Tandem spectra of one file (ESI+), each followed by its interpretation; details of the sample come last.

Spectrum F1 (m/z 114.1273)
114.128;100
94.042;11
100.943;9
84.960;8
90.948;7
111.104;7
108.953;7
Ion formula C7H16N+; adduct and structure open. A better scan would help confirm this. RT = 119 s

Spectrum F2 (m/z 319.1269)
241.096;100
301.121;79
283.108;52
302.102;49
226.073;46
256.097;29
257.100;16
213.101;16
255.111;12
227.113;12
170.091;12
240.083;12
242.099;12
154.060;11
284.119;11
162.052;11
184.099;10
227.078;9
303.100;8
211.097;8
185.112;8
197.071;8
Losses from the precursor: CH2O2 + H2O to 255.111. Fragments with one fitting formula: 154.060 C6H8N3O2+. RT = 167 s

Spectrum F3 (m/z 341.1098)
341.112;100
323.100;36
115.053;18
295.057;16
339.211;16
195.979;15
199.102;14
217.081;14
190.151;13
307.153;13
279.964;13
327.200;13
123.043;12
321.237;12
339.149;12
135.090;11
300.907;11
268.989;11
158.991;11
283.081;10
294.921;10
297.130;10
Ion formula probably C16H18N2NaO5+. Another ion of the same compound would help confirm this. RT = 179 s

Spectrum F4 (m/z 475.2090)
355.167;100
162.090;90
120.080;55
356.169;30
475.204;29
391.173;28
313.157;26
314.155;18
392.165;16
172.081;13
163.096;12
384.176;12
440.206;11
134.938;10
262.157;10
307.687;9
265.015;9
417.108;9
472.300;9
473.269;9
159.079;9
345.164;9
Losses from the precursor: C6H10O5 to 313.157. Fragments with one fitting formula: 120.080 C8H10N+. Often a marker: 120.080 (phenylalanine immonium); isomers are possible. RT = 200 s

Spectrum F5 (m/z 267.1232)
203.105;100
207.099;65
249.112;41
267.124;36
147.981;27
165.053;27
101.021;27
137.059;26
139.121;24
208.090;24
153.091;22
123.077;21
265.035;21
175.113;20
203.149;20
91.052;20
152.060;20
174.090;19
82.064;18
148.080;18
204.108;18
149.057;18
Ion formula probably C14H19O5+. Much of the strong signal is not assigned to this ion. RT = 203 s

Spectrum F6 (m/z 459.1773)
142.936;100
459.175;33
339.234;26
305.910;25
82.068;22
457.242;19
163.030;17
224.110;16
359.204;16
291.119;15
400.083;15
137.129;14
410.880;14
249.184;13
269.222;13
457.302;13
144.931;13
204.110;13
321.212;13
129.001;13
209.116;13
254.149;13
Ion formula probably C26H28NaO6+. Another ion of the same compound would help confirm this. Much of the strong signal is not assigned to this ion. RT = 242 s

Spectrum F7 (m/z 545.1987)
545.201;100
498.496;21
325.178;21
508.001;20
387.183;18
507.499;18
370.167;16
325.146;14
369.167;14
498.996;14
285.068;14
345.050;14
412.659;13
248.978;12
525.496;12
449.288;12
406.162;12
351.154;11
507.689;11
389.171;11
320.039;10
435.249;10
Ion formula probably C26H34NaO11+. RT = 249 s

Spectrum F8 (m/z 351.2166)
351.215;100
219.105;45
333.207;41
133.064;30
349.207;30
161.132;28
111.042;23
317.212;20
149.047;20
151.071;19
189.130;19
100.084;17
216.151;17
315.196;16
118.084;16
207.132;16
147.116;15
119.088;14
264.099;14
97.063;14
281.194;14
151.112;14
Ion C20H31O5+, likely [M+H]+ of C20H30O5; structure open. RT = 269 s

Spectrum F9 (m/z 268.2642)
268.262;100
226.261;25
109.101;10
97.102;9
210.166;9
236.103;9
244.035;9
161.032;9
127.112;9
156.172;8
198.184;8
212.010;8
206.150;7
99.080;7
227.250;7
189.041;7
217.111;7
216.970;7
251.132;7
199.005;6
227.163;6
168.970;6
Fragments with one fitting formula: 127.112 C8H15O+, 109.101 C8H13+, 99.080 C6H11O+. RT = 302 s

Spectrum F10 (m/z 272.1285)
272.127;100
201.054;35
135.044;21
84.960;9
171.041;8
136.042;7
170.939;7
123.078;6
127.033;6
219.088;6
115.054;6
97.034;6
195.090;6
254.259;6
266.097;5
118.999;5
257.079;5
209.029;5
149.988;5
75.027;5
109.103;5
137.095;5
Ion C16H18NO3+, likely [M+H]+ of C16H17NO3; structure open. RT = 309 s

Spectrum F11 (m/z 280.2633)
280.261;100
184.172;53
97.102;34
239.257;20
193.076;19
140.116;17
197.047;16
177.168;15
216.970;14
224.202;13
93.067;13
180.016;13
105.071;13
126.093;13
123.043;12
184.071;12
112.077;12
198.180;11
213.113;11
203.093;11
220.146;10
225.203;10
No annotation. RT = 311 s

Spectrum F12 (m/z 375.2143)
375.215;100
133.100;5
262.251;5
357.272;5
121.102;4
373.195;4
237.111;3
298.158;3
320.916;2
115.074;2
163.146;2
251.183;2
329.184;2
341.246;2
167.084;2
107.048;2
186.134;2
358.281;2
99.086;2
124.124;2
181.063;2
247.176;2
Ion formula probably C20H32NaO5+. A better scan would help confirm this. RT = 355 s

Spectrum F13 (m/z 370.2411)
352.229;100 C20H34NO2S+ (H2O lost)
334.223;34
353.232;12
335.223;9
292.209;7 C18H30NS+ (C2H6O3 lost)
185.129;6
332.233;5
124.087;4
Ion formula probably C20H36NO3S+. RT = 418 s

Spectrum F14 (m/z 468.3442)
468.345;100 C23H51NO6P+ precursor
104.106;61 C5H14NO+
184.073;21 C5H15NO4P+
124.998;10
86.097;6 C5H12N+
105.110;5
166.063;4 C5H13NO3P+
466.326;4
Probably LPC O-15:0, C23H50NO6P, as [M+H]+. RT = 425 s

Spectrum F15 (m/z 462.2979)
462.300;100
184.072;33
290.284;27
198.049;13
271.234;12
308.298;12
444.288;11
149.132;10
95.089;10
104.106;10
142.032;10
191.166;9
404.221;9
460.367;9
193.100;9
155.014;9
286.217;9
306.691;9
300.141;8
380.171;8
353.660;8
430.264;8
Losses from the precursor: H2O to 444.288. Fragments with one fitting formula: 149.132 C11H17+. RT = 433 s

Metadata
Source: Homo sapiens
Mass spectrometer: maXis 4G
Preparation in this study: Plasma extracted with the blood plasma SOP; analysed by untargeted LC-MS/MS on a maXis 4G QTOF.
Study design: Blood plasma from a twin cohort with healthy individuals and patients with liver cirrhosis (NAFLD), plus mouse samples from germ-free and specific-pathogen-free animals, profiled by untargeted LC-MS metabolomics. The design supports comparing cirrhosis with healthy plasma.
Material: blood plasma
Clinical group: healthy
Project: Nobel twin study blood plasma
